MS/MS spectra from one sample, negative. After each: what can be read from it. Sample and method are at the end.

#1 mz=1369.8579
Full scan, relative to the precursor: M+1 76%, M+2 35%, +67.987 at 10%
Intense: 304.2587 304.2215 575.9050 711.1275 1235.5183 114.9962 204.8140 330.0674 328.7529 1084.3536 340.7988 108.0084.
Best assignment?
Ion formula probably C68H125N2O25-. This ion alone may not settle the call. Some main peaks are unassigned, so the spectrum may be mixed. tR 376 s. Collision energy 30.

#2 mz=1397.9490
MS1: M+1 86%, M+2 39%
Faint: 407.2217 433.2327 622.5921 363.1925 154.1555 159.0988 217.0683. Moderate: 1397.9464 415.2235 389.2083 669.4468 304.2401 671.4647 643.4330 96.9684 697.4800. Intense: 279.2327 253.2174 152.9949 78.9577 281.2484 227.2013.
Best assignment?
A weak lead: CL 68:5, C77H140O17P2, [M-H]-. Estimated probability 0.54. tR 501 s. Collision energy 30.
Peak formulas, by exact mass: m/z 1397.9464 precursor | m/z 415.2235 C21H36O6P- | m/z 389.2083 C19H34O6P- | m/z 304.2401 C20H32O2-• | m/z 279.2327 C18H31O2- | m/z 253.2174 C16H29O2- | m/z 227.2013 C14H27O2- | m/z 152.9949 C3H6O5P-

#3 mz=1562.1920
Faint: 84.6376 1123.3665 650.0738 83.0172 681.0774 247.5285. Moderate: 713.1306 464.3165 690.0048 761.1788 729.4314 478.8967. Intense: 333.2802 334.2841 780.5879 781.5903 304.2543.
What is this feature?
A weak lead: PE O-40:4, C45H84NO7P, [2M-H]-. This ion alone may not settle the call. Estimated probability 0.68. tR 409 s. Collision energy 30.
Peak formulas, by exact mass: m/z 333.2802 C22H37O2-

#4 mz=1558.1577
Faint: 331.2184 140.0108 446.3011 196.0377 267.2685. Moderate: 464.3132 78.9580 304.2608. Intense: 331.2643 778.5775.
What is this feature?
A weak lead: PE O-40:5, C45H82NO7P, [2M-H]-. This ion alone may not settle the call. Estimated probability 0.67. tR 379 s. Collision energy 30.
Peak formulas, by exact mass: m/z 464.3132 C23H47NO6P- | m/z 331.2643 C22H35O2-

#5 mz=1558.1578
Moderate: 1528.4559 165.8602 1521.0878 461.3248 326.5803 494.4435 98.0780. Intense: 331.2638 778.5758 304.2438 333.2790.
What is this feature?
Ion formula probably C90H163N2O14P2-. This ion alone may not settle the call. tR 377 s. Collision energy 30.

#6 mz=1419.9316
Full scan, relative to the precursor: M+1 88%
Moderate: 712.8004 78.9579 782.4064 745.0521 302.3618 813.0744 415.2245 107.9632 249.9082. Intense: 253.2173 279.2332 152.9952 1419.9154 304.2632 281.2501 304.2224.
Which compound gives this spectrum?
A weak lead: CL 68:5, C77H140O17P2, [M+Na-2H]-. This ion alone may not settle the call. Estimated probability 0.50. tR 501 s. Collision energy 30.
Peak formulas, by exact mass: m/z 1419.9154 precursor | m/z 279.2332 C18H31O2- | m/z 253.2173 C16H29O2-

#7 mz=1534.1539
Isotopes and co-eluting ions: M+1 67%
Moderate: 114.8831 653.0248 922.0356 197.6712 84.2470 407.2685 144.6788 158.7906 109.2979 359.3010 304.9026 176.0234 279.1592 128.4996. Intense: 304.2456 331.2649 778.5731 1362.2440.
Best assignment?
Ion formula probably C88H163N2O14P2-. This ion alone may not settle the call. Some main peaks are unassigned, so the spectrum may be mixed. tR 378 s. Collision energy 30.

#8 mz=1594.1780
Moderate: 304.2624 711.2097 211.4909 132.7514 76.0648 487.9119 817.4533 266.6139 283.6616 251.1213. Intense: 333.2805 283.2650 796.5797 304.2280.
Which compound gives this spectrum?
Probably PE 40:3, C45H84NO8P, as [2M-H]-. This ion alone may not settle the call. Estimated probability 0.84. tR 389 s. Collision energy 30.
Peak formulas, by exact mass: m/z 333.2805 C22H37O2- | m/z 304.2280 C19H30NO2- | m/z 283.2650 C18H35O2-

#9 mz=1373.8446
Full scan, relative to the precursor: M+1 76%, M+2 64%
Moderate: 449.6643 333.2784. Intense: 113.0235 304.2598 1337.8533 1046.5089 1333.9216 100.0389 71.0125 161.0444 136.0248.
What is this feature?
Ion formula probably C68H126ClN2O23-. This ion alone may not settle the call. tR 412 s. Collision energy 30.

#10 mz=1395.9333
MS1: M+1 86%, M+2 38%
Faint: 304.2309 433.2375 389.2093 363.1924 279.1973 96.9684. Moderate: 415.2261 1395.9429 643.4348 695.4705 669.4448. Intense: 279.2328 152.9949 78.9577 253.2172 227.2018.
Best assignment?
Ion formula probably C77H137O17P2-. Estimated probability 0.53. tR 483 s. Collision energy 30.
Peak formulas, by exact mass: m/z 1395.9429 precursor | m/z 279.2328 C18H31O2- | m/z 253.2172 C16H29O2- | m/z 227.2018 C14H27O2- | m/z 152.9949 C3H6O5P-

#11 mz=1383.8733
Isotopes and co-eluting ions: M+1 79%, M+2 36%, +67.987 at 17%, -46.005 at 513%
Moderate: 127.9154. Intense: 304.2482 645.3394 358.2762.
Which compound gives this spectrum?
Ion formula probably C69H127N2O25-. This ion alone may not settle the call. Estimated probability 0.84. tR 412 s. Collision energy 30.
Peak formulas, by exact mass: m/z 358.2762 C23H36NO2- | m/z 304.2482 C16H34NO4-

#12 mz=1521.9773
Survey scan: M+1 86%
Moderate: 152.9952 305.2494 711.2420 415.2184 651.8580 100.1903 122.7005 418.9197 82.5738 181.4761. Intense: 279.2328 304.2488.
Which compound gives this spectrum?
A weak lead: CL 76:10, C85H146O17P2, [M+Na-2H]-. This ion alone may not settle the call. Estimated probability 0.69. tR 501 s. Collision energy 30.
Peak formulas, by exact mass: m/z 279.2328 C18H31O2-

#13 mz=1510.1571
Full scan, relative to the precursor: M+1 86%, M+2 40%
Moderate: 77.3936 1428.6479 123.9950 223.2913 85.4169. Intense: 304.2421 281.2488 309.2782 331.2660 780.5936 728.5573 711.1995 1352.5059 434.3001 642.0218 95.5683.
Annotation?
Ion formula probably C86H163N2O14P2-. This ion alone may not settle the call. tR 387 s. Collision energy 30.

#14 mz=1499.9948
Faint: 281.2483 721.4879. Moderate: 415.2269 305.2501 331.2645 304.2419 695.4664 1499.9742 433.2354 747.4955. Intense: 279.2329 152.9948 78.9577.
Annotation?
A weak lead: CL 76:10, C85H146O17P2, [M-H]-. This scan alone may not settle the call. Estimated probability 0.69. tR 503 s. Collision energy 30.
Peak formulas, by exact mass: m/z 433.2354 C21H38O7P- | m/z 331.2645 C22H35O2- | m/z 279.2329 C18H31O2- | m/z 152.9948 C3H6O5P-

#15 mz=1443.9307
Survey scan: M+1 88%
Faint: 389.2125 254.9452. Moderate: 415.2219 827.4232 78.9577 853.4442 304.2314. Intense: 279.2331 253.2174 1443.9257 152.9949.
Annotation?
Ion formula probably C79H138NaO17P2-. Class: Glycerophospholipids. This ion alone may not settle the call. Estimated probability 0.79. tR 484 s. Collision energy 30.
Peak formulas, by exact mass: m/z 1443.9257 precursor | m/z 415.2219 C19H37NaO6P- | m/z 279.2331 C18H31O2- | m/z 253.2174 C16H29O2-

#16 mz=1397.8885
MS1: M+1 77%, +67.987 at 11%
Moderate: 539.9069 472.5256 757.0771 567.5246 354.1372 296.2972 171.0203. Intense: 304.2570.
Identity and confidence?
Ion formula probably C70H129N2O25-. This ion alone may not settle the call. Some main peaks are unassigned, so the spectrum may be mixed. tR 409 s. Collision energy 30.

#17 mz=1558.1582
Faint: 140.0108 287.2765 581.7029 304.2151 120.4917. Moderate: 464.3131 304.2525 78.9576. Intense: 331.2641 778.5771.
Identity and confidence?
Ion formula probably C90H163N2O14P2-. This ion alone may not settle the call. Estimated probability 0.63. tR 381 s. Collision energy 30.
Peak formulas, by exact mass: m/z 464.3131 C23H47NO6P- | m/z 331.2641 C22H35O2-

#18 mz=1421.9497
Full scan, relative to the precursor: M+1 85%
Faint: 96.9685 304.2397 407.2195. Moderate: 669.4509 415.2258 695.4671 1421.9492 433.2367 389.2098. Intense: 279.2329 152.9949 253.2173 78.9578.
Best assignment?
Likely formula C79H140O17P2 ([M-H]-, ion C79H139O17P2-). Class: Glycerophospholipids. Estimated probability 0.73. tR 486 s. Collision energy 30.
Peak formulas, by exact mass: m/z 1421.9492 precursor | m/z 389.2098 C19H34O6P- | m/z 279.2329 C18H31O2- | m/z 253.2173 C16H29O2- | m/z 152.9949 C3H6O5P-

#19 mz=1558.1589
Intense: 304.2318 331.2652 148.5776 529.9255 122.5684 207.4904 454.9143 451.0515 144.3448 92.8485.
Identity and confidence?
Ion formula probably C90H163N2O14P2-. This ion alone may not settle the call. Some main peaks are unassigned, so the spectrum may be mixed. tR 383 s. Collision energy 30.

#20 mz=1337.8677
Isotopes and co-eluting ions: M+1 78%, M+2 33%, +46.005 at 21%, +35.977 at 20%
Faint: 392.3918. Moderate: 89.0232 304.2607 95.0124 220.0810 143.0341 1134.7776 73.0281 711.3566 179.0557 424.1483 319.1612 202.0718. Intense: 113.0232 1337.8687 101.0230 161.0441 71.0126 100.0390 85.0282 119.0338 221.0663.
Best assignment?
Ion formula probably C68H125N2O23-. tR 410 s. Collision energy 30.

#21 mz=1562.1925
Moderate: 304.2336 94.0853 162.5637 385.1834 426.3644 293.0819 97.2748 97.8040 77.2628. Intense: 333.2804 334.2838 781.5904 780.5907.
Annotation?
Ion formula probably C90H167N2O14P2-. This ion alone may not settle the call. Estimated probability 0.69. tR 407 s. Collision energy 30.
Peak formulas, by exact mass: m/z 333.2804 C22H37O2-

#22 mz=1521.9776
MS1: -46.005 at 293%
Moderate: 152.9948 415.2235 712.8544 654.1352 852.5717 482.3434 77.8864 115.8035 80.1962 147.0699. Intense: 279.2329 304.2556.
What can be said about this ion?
Ion formula probably C85H144NaO17P2-. This ion alone may not settle the call. Estimated probability 0.73. tR 503 s. Collision energy 30.
Peak formulas, by exact mass: m/z 279.2329 C18H31O2-

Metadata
Source: Homo sapiens
Instrument: Thermo Q Exactive HF hybrid Orbitrap
Preparation in this study: Cells extracted with methanol/MTBE; reversed-phase CSH C18 UHPLC with Q Exactive HF Orbitrap, positive and negative ESI; MS-DIAL processing.
Treatment: fatty acid supplementation
Method: reversed phase C18, negative mode
Genotype: HADHA mutant
Mass range: highmz
Time: 12 days
Material: iPSC-derived cardiomyocytes
Project: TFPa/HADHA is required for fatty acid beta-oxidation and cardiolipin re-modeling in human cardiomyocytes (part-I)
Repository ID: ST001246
